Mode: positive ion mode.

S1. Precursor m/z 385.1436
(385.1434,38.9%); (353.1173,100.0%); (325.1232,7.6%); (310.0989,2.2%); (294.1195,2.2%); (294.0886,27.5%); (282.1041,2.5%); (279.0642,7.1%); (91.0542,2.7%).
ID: Ion formula probably C25H21O4+. Elutes at 5.9 min.
Annotated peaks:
- 385.1434: C25H21O4+ precursor
- 353.1173: C24H17O3+ (CH4O lost)
- 325.1232: C23H17O2+ (C2H4O2 lost)
- 294.0886: C18H14O4+•
- 279.0642: C17H11O4+

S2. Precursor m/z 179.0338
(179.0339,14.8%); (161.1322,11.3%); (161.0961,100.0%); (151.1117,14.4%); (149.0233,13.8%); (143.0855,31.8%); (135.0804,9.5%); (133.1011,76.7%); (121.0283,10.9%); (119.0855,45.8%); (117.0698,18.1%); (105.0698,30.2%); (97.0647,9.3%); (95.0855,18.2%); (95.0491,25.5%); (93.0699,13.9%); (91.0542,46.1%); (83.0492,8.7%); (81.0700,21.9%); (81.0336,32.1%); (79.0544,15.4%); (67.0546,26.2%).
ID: The ion is C9H7O4+. Some main peaks are unassigned, so the spectrum may be mixed. Elutes at 5.8 min.

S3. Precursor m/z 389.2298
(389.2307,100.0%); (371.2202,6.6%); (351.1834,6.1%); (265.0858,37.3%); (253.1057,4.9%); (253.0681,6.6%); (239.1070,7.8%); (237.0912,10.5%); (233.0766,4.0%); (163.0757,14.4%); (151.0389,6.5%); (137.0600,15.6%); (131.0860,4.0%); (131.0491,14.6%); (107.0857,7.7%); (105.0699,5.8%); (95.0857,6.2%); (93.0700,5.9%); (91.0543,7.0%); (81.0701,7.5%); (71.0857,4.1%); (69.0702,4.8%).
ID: Ion formula probably C21H34NaO5+. Elutes at 5.7 min.
Annotated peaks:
- 389.2307: C21H34NaO5+ precursor
- 371.2202: C21H32NaO4+ (H2O lost)
- 163.0757: C10H11O2+
- 151.0389: C8H7O3+
- 137.0600: C8H9O2+
- 131.0860: C10H11+
- 131.0491: C9H7O+
- 107.0857: C8H11+
- 105.0699: C8H9+
- 95.0857: C7H11+
- 93.0700: C7H9+
- 91.0543: C7H7+
- 81.0701: C6H9+
- 71.0857: C5H11+
- 69.0702: C5H9+
Candidates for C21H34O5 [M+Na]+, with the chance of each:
- CC12CCC(O)CC1CCC1C2C(O)CC2(C)C1CCC2(O)C(=O)CO, p=0.26
- none of these, p=0.74

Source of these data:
Source given for the study: environmental samples
Mass spectrometer: Q Exactive
Preparation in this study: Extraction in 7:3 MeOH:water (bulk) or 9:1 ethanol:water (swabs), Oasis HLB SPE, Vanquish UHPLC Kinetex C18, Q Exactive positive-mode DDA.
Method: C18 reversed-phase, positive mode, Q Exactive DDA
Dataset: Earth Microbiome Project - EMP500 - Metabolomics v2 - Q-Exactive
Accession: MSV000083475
